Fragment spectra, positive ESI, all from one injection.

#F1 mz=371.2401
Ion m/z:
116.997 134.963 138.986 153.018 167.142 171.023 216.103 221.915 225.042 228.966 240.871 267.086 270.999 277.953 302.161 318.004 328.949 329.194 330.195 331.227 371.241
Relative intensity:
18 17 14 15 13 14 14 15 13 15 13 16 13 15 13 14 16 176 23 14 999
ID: C18H36NaO6+; most likely C18H36O6 as [M+Na]+. No structure assigned. A better scan would help confirm this. RT = 5.0 min.
Assigned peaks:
  329.194 C15H30NaO6+ loss of C3H6
  371.241 C18H36NaO6+ precursor

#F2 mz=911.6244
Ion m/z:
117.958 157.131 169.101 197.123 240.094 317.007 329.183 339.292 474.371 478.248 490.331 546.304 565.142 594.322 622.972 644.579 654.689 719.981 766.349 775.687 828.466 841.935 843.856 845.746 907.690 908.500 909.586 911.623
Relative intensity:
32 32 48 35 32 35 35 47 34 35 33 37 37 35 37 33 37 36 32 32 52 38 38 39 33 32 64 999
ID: Best ion formula, uncertain: C45H92NaO16+. Another ion of the same compound would help confirm this. RT = 7.0 min

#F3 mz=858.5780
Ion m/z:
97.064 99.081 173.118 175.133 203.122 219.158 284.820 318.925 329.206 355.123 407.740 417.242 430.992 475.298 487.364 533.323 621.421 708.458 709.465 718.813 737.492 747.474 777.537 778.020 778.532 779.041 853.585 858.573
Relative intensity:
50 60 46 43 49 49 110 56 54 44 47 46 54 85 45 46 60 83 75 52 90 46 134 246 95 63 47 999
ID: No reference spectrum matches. Formula: undetermined. By mass alone: 173.118 C9H17O3+, 99.081 C6H11O+. RT = 9.7 min

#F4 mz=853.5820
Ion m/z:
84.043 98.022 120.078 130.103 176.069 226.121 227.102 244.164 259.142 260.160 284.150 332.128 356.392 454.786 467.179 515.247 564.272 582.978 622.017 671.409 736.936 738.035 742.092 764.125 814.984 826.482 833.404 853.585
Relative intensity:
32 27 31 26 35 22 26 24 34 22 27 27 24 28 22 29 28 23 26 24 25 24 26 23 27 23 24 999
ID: Best ion formula, uncertain: C42H86NaO15+. Another ion of the same compound would help confirm this. RT = 6.7 min

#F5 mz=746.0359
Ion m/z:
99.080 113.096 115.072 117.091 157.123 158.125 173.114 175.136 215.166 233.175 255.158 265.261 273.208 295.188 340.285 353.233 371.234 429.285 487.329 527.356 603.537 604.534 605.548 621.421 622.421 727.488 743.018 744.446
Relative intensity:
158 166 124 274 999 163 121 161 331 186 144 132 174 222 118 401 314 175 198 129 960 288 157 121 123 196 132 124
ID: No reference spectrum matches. Formula: undetermined. By mass alone: 157.123 C9H17O2+, 117.091 C6H13O2+, 113.096 C7H13O+. RT = 9.6 min

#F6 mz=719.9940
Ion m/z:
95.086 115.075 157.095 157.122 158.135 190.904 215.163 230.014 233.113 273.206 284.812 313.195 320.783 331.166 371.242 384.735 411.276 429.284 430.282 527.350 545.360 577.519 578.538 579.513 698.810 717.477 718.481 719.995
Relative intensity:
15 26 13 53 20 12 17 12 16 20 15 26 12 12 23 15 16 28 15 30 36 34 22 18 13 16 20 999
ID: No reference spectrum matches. Formula: undetermined. By mass alone: 157.122 C9H17O2+, 115.075 C6H11O2+, 95.086 C7H11+. RT = 9.4 min

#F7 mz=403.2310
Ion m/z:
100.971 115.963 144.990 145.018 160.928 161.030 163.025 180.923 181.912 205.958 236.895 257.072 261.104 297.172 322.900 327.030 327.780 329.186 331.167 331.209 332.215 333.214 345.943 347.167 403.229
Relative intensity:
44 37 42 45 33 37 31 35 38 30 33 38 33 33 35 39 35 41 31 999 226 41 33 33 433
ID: C18H36NaO8+; most likely C18H36O8 as [M+Na]+. No structure assigned. A better scan would help confirm this. RT = 4.2 min.
Ranked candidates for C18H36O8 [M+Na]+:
  CC(O)COC(C)COC(C)COC(C)COC(C)COCCC(=O)O, p=0.23
  CCC(C)COCCOCCOCCOCCOCCOCCC(=O)O, p=0.09
  none of these, p=0.68

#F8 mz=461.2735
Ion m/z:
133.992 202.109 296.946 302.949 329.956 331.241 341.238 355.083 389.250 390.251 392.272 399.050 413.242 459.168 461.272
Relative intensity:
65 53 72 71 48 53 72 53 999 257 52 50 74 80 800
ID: Best ion formula, uncertain: C21H42NaO9+. A better scan would help confirm this. RT = 4.6 min.
Assigned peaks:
  389.250 C18H38NaO7+ loss of C3H4O2
  461.272 C21H42NaO9+ precursor
Ranked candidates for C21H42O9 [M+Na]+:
  CC(O)COC(C)COC(C)COC(C)COC(C)COC(C)COCCC(=O)O, p=0.17
  CC(O)COC(C)COC(C)COC(C)COC(C)COC(C)COC(C)C(=O)O (in silico), p=0.08
  none of these, p=0.75

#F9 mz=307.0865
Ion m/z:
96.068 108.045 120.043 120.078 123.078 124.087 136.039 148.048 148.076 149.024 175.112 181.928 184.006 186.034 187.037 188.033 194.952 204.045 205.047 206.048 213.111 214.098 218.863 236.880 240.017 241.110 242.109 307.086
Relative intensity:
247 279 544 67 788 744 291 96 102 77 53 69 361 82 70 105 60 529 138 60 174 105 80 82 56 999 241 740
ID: The ion is C13H15N4O3S+. Class: Benzene and substituted derivatives. RT = 2.6 min.
Assigned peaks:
  108.045 C6H6NO+
  120.043 C7H6NO+
  123.078 C6H9N3+•
  124.087 C6H10N3+
  136.039 C7H6NO2+
  148.076 C9H10NO+
  184.006 C7H6NO3S+
  188.033 C10H6NO3+
  214.098 C12H12N3O+ loss of CH3NO2S
  307.086 C13H15N4O3S+ precursor

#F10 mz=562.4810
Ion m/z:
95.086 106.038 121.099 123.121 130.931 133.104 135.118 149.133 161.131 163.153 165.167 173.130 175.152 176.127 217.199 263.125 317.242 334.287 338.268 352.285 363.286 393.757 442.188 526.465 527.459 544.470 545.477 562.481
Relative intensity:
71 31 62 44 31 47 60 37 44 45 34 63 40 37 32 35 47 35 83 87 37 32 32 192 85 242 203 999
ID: Best ion formula, uncertain: C35H64NO4+. RT = 7.6 min

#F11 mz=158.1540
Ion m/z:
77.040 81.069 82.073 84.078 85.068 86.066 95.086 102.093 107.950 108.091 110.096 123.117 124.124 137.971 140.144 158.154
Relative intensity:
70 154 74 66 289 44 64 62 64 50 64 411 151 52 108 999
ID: Best ion formula, uncertain: C9H20NO+. The call may need more than this one scan. RT = 0.3 min

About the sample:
Mass spectrometer: impact
This injection: run type: blank; method: C18 RP-UHPLC, Bruker Maxis Impact, positive ESI
Project: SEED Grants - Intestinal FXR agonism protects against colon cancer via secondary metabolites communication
Keywords: SEED Grants, Mouse, GNPS, Metabolomics
